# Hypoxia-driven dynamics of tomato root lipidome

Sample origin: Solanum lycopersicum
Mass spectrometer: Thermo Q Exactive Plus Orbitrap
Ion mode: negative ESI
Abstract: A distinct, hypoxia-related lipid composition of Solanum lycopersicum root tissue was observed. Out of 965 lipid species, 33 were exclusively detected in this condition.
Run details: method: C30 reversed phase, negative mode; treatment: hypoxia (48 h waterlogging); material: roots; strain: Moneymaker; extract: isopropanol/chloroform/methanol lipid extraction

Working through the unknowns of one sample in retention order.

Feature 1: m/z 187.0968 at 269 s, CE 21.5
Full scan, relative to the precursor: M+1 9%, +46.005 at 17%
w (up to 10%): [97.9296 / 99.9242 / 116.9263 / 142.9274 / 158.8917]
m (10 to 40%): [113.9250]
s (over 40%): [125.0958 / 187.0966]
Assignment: Likely inorganic or metal-containing ion. This scan alone may not settle the call.

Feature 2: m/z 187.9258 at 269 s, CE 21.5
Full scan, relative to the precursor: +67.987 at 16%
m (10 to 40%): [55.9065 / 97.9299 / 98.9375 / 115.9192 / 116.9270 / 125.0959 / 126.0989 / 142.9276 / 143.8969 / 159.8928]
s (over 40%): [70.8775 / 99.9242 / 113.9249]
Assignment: Likely inorganic or metal-containing ion.

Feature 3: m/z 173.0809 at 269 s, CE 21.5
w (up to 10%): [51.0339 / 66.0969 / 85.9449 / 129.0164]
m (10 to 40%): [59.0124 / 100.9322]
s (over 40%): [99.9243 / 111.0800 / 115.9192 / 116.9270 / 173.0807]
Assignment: Likely inorganic or metal-containing ion.

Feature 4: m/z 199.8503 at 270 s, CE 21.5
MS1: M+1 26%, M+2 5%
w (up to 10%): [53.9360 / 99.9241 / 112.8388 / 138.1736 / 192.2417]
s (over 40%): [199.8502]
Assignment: Likely inorganic or metal-containing ion.

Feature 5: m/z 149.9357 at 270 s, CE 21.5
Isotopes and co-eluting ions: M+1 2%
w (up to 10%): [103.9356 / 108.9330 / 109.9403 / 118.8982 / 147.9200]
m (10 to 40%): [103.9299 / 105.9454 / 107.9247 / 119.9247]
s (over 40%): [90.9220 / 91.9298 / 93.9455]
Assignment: Likely inorganic or metal-containing ion.

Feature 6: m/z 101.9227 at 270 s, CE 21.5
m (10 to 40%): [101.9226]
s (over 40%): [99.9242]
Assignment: Likely inorganic or metal-containing ion. This scan alone may not settle the call. The spectrum may be mixed.

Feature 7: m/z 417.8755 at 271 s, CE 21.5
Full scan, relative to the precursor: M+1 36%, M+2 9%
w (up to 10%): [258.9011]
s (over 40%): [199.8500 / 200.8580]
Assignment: Likely inorganic or metal-containing ion.

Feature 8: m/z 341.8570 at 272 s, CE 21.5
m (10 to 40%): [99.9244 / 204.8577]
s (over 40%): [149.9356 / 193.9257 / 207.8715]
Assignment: Likely inorganic or metal-containing ion.

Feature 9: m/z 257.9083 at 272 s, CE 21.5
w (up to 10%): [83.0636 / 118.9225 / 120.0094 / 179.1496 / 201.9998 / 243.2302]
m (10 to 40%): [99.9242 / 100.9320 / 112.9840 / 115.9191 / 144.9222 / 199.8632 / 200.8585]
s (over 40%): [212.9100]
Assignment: Likely inorganic or metal-containing ion.

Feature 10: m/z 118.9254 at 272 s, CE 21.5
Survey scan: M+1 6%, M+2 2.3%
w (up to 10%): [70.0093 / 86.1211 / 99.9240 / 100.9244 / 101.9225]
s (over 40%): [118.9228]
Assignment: Likely inorganic or metal-containing ion.

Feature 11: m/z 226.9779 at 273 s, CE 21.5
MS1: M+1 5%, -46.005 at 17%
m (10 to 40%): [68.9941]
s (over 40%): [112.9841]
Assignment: Likely inorganic or metal-containing ion. This scan alone may not settle the call.

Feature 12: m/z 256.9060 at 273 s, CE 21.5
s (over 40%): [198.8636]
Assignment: Likely inorganic or metal-containing ion.

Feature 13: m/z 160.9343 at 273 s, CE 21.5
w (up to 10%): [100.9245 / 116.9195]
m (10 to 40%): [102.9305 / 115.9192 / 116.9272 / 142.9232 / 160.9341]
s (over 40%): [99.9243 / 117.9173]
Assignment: Likely inorganic or metal-containing ion. The spectrum may be mixed.

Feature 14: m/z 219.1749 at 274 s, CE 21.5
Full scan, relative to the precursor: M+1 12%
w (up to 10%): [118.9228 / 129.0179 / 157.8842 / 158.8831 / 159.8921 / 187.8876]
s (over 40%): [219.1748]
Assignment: Likely inorganic or metal-containing ion. This scan alone may not settle the call.

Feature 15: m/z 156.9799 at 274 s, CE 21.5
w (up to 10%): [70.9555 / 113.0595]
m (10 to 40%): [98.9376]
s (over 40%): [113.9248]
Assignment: Likely inorganic or metal-containing ion.

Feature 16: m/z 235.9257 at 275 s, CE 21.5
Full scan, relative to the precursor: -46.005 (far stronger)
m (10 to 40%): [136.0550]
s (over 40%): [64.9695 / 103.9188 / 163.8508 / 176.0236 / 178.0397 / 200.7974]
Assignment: Likely inorganic or metal-containing ion. This scan alone may not settle the call.
